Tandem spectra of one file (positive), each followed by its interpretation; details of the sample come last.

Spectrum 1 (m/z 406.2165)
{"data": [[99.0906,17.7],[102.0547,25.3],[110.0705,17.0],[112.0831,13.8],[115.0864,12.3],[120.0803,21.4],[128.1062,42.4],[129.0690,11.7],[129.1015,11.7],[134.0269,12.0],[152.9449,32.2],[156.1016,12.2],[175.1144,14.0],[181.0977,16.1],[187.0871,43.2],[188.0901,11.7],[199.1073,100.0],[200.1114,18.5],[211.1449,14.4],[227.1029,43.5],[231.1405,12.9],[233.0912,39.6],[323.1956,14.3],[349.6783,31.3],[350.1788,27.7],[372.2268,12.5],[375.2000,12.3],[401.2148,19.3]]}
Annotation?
Mass differences fit H2S to 372.2268. Fragments with one fitting formula: 115.0864 C5H11N2O+, 102.0547 C4H8NO2+, 99.0906 C5H11N2+. No formula scored well. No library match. Retention time: 218 s.

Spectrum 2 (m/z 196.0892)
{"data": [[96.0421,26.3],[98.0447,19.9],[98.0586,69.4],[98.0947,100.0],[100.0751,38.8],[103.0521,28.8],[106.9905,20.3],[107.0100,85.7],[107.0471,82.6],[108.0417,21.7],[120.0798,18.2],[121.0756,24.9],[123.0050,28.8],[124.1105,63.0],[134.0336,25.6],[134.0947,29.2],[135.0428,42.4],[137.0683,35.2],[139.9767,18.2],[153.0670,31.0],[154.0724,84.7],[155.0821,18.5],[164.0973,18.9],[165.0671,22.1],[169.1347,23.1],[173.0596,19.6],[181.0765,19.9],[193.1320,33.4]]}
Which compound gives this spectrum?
No formula scored well. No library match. Retention time: 234 s.

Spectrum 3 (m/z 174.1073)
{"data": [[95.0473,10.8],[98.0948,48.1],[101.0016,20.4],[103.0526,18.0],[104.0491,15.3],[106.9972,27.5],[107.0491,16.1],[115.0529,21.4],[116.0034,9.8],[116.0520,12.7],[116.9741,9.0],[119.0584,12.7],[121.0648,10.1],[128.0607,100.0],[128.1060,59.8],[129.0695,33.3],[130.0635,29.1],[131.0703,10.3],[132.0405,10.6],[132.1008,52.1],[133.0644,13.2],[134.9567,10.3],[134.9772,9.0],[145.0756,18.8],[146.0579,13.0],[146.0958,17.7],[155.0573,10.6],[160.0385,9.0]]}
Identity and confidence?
No formula scored well. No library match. Retention time: 233 s.

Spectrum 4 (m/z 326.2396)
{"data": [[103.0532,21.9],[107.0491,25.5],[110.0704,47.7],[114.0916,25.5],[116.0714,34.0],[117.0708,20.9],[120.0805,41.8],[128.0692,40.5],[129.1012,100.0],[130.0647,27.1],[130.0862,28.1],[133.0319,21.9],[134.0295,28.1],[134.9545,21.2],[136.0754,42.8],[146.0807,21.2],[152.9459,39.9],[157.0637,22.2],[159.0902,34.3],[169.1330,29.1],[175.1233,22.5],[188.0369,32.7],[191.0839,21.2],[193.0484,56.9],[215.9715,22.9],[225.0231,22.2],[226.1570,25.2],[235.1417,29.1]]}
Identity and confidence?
Fragments with one fitting formula: 116.0714 C5H10NO2+. No formula scored well. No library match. Retention time: 253 s.

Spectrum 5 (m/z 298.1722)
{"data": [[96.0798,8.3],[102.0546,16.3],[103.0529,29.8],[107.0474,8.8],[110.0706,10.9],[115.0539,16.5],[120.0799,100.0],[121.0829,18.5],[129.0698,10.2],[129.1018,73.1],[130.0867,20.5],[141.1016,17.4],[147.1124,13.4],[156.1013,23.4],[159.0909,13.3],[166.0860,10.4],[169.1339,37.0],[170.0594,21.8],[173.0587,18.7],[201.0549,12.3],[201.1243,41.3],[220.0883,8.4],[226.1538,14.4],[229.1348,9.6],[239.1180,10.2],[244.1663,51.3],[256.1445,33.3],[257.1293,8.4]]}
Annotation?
Fragments with one fitting formula: 102.0546 C4H8NO2+. No formula scored well. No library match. Retention time: 248 s.

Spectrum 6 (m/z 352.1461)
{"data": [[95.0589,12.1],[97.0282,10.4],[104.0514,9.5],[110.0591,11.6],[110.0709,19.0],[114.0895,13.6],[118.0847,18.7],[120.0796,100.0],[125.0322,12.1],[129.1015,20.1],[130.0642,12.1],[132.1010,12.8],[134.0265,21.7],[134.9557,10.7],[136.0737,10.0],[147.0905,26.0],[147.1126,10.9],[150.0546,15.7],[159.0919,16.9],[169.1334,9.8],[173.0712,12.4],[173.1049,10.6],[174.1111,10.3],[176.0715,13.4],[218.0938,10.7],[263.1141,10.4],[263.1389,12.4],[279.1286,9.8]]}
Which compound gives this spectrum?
Ion C16H22N3O6+, likely [M+H]+ of C16H21N3O6; structure open. A better scan would help confirm this. (p = 0.73). Retention time: 254 s.
Ranked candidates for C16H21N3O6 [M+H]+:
  Cc1cc2nc(C(N)=O)c(=O)n(CC(O)C(O)C(O)CO)c2cc1C 42%
  Cc1ccc2nc(C(N)=O)c(=O)n(CC(O)C(O)C(O)CO)c2c1C 6%
  something else 52%
Fragment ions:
  95.0589: C5H7N2+
  97.0282: C5H5O2+
  110.0591: C6H8NO+
  110.0709: C5H8N3+
  114.0895: C6H12NO+
  118.0847: C5H12NO2+
  120.0796: C8H10N+
  125.0322: C5H5N2O2+
  129.1015: C6H13N2O+
  130.0642: C9H8N+
  132.1010: C6H14NO2+
  136.0737: C8H10NO+
  147.0905: C9H11N2+
  147.1126: C6H15N2O2+
  150.0546: C8H8NO2+
  159.0919: C10H11N2+ (loss of C6H11NO6)
  169.1334: C9H17N2O+ (loss of C7H5NO5)
  173.0712: C10H9N2O+ (loss of C6H13NO5)
  173.1049: C11H13N2+ (loss of C5H9NO6)
  174.1111: C8H16NO3+ (loss of C8H6N2O3)
  176.0715: C10H10NO2+ (loss of C6H12N2O4)
  263.1389: C14H19N2O3+ (loss of C2H3NO3)

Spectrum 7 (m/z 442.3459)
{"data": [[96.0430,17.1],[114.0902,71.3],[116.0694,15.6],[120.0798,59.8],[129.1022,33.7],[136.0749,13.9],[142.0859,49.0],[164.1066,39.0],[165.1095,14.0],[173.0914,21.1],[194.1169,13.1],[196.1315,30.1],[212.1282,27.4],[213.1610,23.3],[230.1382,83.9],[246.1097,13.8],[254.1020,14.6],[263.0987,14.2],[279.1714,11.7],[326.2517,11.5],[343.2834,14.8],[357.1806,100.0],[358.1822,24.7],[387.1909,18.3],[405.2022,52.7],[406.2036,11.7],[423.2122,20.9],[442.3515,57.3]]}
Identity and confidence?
Fragments with one fitting formula: 116.0694 C5H10NO2+. No formula scored well. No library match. Retention time: 254 s.

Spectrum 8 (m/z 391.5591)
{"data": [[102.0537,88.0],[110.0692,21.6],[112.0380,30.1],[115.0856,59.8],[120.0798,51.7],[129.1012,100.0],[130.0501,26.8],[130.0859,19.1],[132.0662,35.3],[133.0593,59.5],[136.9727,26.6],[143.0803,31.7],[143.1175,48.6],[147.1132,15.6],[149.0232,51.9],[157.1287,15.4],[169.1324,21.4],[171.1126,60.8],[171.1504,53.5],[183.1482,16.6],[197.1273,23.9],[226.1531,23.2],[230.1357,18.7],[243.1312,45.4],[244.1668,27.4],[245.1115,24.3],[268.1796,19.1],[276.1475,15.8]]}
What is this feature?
Fragments with one fitting formula: 115.0856 C5H11N2O+, 102.0537 C4H8NO2+. No formula scored well. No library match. Retention time: 219 s.

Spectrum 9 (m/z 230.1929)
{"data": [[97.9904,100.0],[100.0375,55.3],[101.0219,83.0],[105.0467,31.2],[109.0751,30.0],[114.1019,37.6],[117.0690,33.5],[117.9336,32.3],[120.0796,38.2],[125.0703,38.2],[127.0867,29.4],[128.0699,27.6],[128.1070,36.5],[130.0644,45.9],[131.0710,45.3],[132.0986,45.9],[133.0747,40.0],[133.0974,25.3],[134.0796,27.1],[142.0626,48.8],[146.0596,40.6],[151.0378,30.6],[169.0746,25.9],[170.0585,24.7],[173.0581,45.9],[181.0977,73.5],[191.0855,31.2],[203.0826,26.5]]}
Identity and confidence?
No formula scored well. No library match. Retention time: 252 s.

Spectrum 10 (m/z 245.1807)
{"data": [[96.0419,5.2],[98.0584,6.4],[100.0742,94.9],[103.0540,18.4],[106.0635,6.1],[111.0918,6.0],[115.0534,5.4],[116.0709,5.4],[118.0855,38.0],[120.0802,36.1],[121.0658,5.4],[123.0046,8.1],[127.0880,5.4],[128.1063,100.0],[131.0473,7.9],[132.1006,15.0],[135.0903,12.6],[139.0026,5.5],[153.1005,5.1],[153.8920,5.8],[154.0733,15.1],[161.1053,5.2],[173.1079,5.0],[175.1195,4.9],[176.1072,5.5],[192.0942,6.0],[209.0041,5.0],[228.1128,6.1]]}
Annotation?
Fragments with one fitting formula: 111.0918 C6H11N2+. No formula scored well. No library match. Retention time: 222 s.

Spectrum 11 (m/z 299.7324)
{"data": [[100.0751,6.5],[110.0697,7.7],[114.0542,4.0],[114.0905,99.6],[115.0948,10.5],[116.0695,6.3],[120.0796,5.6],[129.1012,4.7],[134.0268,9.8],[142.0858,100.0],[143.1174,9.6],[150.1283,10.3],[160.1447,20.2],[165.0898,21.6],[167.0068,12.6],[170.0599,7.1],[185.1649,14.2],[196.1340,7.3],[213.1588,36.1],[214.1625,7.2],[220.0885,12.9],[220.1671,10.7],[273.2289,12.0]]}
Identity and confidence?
No formula scored well. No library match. Retention time: 262 s.

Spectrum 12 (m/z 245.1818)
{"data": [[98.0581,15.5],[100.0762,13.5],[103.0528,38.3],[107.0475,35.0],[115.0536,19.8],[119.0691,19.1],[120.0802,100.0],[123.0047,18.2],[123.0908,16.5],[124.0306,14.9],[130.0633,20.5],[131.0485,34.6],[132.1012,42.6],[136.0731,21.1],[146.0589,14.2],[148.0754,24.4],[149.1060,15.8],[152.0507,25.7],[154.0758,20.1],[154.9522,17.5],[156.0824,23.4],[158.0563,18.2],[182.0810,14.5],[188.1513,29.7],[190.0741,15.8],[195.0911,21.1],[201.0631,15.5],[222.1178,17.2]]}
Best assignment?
Fragments with one fitting formula: 119.0691 C5H11O3+. No formula scored well. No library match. Retention time: 247 s.

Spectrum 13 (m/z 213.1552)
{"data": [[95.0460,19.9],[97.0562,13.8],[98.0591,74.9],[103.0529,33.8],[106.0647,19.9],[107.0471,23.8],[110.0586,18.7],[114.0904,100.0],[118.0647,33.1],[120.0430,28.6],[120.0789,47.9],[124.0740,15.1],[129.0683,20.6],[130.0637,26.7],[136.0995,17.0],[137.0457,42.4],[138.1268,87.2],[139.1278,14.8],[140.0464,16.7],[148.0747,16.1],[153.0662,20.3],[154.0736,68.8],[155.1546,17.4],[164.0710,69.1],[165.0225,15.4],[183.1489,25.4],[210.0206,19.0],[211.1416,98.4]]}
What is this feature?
No formula scored well. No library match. Retention time: 255 s.

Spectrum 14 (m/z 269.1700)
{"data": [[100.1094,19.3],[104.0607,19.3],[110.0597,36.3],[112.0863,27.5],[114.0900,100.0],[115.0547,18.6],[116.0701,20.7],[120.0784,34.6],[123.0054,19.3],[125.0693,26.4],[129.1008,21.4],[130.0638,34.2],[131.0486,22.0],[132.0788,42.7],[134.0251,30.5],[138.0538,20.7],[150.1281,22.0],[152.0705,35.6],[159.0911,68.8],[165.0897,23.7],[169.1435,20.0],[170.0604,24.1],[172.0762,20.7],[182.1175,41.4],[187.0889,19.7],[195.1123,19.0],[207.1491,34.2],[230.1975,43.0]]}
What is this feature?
Fragments with one fitting formula: 150.1281 C10H16N+. No formula scored well. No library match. Retention time: 264 s.

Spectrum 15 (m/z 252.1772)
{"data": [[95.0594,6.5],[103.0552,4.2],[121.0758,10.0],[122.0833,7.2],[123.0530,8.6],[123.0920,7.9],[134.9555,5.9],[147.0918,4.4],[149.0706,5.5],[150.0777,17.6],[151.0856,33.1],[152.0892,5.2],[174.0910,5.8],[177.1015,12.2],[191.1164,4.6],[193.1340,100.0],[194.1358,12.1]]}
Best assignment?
Ion C12H22N5O+, likely [M+H]+ of C12H21N5O; structure open. A better scan would help confirm this. (p = 0.71). Retention time: 221 s.
Ranked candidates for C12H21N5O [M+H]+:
  CC(C)C1C(=O)C(CCCNC(=N)N)=NC=C1N 13%
  CCC(C)c1ncc(CCCNC(=N)N)[nH]c1=O (in silico) 5%
  Arglecin, CC(C)Cc1ncc(CCCNC(=N)N)[nH]c1=O 4%
  something else 78%
Fragment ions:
  95.0594: C5H7N2+ (loss of C7H15N3O)
  103.0552: C8H7+ (loss of C4H15N5O)
  121.0758: C7H9N2+ (loss of C5H13N3O)
  123.0920: C7H11N2+ (loss of C5H11N3O)
  147.0918: C9H11N2+ (loss of C3H11N3O)
  149.0706: C8H9N2O+ (loss of C4H13N3)
  150.0777: C6H8N5+ (loss of C6H14O)
  151.0856: C8H11N2O+ (loss of C4H11N3)
  177.1015: C10H13N2O+ (loss of C2H9N3)
  191.1164: C11H15N2O+ (loss of CH7N3)
  193.1340: C11H17N2O+ (loss of CH5N3)

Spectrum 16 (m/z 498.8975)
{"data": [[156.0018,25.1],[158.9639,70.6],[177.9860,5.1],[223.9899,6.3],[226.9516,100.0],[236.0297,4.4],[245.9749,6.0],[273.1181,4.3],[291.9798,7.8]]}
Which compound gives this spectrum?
Likely inorganic or metal-containing ion. (p = 0.80). Retention time: 95 s.

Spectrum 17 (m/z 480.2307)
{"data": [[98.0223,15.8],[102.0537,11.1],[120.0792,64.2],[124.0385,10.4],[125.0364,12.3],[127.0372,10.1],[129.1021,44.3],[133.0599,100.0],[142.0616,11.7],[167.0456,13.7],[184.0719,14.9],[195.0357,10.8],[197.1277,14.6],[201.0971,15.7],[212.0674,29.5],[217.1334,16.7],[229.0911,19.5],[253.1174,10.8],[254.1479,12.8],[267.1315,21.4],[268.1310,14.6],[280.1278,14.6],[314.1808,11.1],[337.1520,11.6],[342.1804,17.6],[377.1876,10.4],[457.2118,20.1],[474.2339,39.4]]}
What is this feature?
Fragments with one fitting formula: 102.0537 C4H8NO2+. No formula scored well. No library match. Retention time: 225 s.

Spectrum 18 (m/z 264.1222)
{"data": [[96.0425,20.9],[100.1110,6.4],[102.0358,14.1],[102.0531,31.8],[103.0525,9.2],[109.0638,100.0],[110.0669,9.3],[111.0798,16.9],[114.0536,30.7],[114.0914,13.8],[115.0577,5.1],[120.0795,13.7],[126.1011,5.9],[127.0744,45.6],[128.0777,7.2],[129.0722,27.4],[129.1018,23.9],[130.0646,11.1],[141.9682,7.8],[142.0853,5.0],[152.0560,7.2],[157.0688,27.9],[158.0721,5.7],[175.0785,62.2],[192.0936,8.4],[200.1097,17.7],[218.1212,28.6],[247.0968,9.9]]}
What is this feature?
Fragments with one fitting formula: 102.0531 C4H8NO2+, 100.1110 C6H14N+. Ranked ion formulas (unconfirmed): C11H22NO4S+ (score 0.48, explains 89%). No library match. Retention time: 246 s.

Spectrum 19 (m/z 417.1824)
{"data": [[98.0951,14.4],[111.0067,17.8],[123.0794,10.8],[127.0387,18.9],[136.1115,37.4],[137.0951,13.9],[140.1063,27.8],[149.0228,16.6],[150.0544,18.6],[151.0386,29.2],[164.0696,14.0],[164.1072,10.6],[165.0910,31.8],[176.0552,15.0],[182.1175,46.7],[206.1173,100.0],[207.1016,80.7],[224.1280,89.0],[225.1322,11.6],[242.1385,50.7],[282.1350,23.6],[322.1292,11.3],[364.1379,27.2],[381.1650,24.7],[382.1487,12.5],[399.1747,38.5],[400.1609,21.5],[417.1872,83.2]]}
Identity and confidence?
Best ion formula, uncertain: C18H29N2O9+. (p = 0.78). Retention time: 218 s.
Fragment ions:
  98.0951: C6H12N+
  111.0067: C5H3O3+
  123.0794: C8H11O+
  127.0387: C6H7O3+
  136.1115: C9H14N+
  137.0951: C9H13O+
  140.1063: C8H14NO+
  149.0228: C8H5O3+
  150.0544: C8H8NO2+
  151.0386: C8H7O3+
  164.0696: C9H10NO2+
  164.1072: C10H14NO+
  165.0910: C10H13O2+
  176.0552: C6H10NO5+
  182.1175: C10H16NO2+
  206.1173: C12H16NO2+
  207.1016: C12H15O3+
  224.1280: C12H18NO3+ (loss of C6H11NO6)
  242.1385: C12H20NO4+ (loss of C6H9NO5)
  322.1292: C16H20NO6+ (loss of C2H9NO3)
  364.1379: C18H22NO7+ (loss of 2 H2O + NH3)
  381.1650: C18H25N2O7+ (loss of 2 H2O)
  382.1487: C18H24NO8+ (loss of H2O + NH3)
  399.1747: C18H27N2O8+ (loss of H2O)
  400.1609: C18H26NO9+ (loss of NH3)
  417.1872: C18H29N2O9+ (precursor)

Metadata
Species: Photorhabdus or Xenorhabdus
MS platform: impact
Preparation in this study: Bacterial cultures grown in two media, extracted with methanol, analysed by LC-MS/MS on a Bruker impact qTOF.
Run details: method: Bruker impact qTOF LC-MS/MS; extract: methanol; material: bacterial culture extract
Study: PhotoXeno Thai screen
